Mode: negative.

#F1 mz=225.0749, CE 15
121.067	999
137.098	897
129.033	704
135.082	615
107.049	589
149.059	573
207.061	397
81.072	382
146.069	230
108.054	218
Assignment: Ion formula C11H13O5-; adduct and structure open. This scan alone may not settle the call. Confidence 0.94. tR 303 s.
Assigned peaks: m/z 81.072 C6H9-; m/z 107.049 C7H7O-; m/z 121.067 C8H9O-; m/z 135.082 C9H11O- (C2H2O4 lost); m/z 137.098 C9H13O- (C2O4 lost)
Ranked candidates for C11H14O5 [M-H]-: COC1=CC(=O)OC2(C)OCC(C)C(O)=C12: 0.07; COC(=O)C1=C(O)CCCCC=C1C(=O)O: 0.06; COC(=O)C1(C(=O)O)CCC(C=O)=C(C)C1: 0.05; none of these: 0.82

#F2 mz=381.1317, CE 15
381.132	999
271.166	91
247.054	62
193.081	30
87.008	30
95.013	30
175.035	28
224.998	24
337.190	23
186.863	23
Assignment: Tentative composition C16H26ClO8-. This ion alone may not settle the call. tR 303 s.

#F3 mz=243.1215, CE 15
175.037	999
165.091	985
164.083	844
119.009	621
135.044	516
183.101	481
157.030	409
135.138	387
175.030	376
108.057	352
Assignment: Tentative composition C12H19O5-. This scan alone may not settle the call. Some main peaks are unassigned, so the spectrum may be mixed. tR 305 s.

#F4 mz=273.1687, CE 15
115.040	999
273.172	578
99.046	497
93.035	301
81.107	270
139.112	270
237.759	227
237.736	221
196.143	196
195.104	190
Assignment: Tentative composition C14H25O5-. This scan alone may not settle the call. tR 319 s.

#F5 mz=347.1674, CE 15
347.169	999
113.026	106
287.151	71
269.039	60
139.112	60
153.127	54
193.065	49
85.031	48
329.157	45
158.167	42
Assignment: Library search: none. No confident formula. Precursor loses H2O to 329.157. tR 322 s.

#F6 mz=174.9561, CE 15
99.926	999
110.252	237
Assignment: Tentative composition CH5O6P2-. This scan alone may not settle the call. Some main peaks are unassigned, so the spectrum may be mixed. tR 331 s.

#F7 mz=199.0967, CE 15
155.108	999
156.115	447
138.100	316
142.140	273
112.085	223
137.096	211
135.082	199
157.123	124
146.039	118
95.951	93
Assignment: Ion C10H15O4-, likely [M-H]- of C10H16O4; structure open. tR 335 s.

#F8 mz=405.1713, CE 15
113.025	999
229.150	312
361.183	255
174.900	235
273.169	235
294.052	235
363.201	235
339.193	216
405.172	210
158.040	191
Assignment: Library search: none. No confident formula. Precursor loses CO2 to 361.183. tR 337 s.

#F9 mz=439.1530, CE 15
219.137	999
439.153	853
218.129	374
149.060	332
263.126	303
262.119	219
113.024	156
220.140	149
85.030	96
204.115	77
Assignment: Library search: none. No confident formula. tR 343 s.

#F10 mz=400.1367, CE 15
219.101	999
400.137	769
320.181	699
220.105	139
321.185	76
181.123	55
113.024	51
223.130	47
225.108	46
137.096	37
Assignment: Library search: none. No confident formula. Precursor loses SO3 to 320.181. tR 348 s.

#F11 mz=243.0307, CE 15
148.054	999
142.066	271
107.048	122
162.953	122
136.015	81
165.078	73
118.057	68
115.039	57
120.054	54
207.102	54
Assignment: Tentative composition C13H7O5-. May be an in-source fragment. Some main peaks are unassigned, so the spectrum may be mixed. The spectrum may be mixed. tR 348 s.

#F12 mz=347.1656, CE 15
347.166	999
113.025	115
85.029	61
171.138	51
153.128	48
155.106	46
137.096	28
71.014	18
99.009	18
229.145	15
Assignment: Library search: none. No confident formula. tR 355 s.

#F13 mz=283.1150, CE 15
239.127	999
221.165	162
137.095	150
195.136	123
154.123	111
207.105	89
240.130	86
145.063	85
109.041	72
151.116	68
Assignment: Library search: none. Tentative formulas, best first: C9H19N2O8-, score 0.15. Precursor loses CO2 to 239.127. tR 359 s.

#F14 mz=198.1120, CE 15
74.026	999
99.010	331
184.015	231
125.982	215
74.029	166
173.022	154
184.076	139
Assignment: Ion C10H16NO3-, likely [M-H]- of C10H17NO3; structure open. This scan alone may not settle the call. Confidence 0.75. tR 360 s.
Assigned peaks: m/z 74.026 C2H4NO2-; m/z 99.010 C4H3O3- (C6H13N lost)

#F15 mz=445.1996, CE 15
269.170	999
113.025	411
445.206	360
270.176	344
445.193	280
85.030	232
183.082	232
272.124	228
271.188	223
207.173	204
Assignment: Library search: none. No confident formula. Precursor loses C6H8O6 to 269.170. tR 368 s.

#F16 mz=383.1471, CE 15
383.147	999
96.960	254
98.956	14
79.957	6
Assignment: Tentative composition C16H28ClO8-. This ion alone may not settle the call. tR 368 s.

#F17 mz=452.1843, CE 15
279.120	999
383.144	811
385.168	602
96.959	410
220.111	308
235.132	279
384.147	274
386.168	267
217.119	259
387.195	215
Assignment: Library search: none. Tentative formulas, best first: C21H30N3O6S-, score 0.20. tR 373 s.

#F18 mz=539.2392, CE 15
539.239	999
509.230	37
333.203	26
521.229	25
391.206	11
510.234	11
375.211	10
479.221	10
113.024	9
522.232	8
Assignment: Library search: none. Tentative formulas, best first: C29H35N2O8-, score 0.39. Precursor loses H2O to 521.229, CH2O to 509.230, C2H4O2 to 479.221. tR 375 s.

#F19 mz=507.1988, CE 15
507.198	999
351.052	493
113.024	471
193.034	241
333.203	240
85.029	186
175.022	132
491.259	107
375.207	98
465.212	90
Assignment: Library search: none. No confident formula. tR 376 s.

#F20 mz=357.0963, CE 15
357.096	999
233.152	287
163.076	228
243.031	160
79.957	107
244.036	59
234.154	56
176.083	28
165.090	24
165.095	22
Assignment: Tentative composition C19H17O7-. This ion alone may not settle the call. tR 379 s.

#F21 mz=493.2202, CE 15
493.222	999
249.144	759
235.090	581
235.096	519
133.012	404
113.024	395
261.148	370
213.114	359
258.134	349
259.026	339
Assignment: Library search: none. No confident formula. tR 381 s.

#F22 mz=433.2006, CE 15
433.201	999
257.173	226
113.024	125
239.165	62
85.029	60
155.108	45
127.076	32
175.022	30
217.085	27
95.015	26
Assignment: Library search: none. No confident formula. tR 385 s.

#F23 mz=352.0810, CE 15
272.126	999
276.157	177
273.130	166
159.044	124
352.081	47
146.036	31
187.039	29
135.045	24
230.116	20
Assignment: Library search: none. Tentative formulas, best first: C11H18N3O8S-, score 0.30. Precursor loses SO3 to 272.126. tR 387 s.

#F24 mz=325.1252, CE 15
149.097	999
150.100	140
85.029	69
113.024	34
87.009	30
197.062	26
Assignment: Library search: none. Tentative formulas, best first: C11H21N2O9-, score 0.25. tR 396 s.

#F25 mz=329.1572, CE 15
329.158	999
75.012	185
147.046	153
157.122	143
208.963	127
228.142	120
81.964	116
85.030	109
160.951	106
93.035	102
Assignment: Tentative composition C16H25O7-. This scan alone may not settle the call. tR 408 s.

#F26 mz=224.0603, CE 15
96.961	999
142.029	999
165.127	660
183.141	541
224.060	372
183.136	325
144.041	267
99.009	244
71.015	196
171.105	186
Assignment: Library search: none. No confident formula. tR 411 s.

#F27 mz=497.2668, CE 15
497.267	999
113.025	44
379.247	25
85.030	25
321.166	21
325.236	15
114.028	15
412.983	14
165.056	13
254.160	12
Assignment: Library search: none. No confident formula. tR 413 s.

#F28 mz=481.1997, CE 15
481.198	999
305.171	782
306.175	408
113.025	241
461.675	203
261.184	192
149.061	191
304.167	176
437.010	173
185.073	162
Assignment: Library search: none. No confident formula. Precursor loses C6H8O6 to 305.171. tR 413 s.

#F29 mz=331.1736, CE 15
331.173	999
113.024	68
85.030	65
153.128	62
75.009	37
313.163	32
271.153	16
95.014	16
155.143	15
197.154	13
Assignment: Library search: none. No confident formula. Precursor loses H2O to 313.163, C2H4O2 to 271.153, C6H8O6 to 155.143. tR 416 s.

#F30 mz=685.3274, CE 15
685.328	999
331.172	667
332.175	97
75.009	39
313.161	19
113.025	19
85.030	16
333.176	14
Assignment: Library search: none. No confident formula. tR 417 s.

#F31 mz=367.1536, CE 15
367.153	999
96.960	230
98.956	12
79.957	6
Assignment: Tentative composition C16H28ClO7-. This ion alone may not settle the call. tR 421 s.

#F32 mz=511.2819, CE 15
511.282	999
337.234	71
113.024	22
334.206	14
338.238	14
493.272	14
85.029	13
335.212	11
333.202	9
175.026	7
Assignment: Tentative composition C27H41O9-. The selected precursor is its M+2 isotope peak. tR 422 s.

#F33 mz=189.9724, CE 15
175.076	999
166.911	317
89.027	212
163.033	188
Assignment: Ion formula C6H5ClNO2S-; adduct and structure open. This scan alone may not settle the call. Some main peaks are unassigned, so the spectrum may be mixed. tR 423 s.

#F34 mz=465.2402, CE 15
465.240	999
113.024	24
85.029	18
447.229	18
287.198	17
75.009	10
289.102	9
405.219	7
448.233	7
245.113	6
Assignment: Tentative composition C25H35O8-. The selected precursor is its M+2 isotope peak. tR 429 s.

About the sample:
Instrument: Waters SYNAPT G2-S
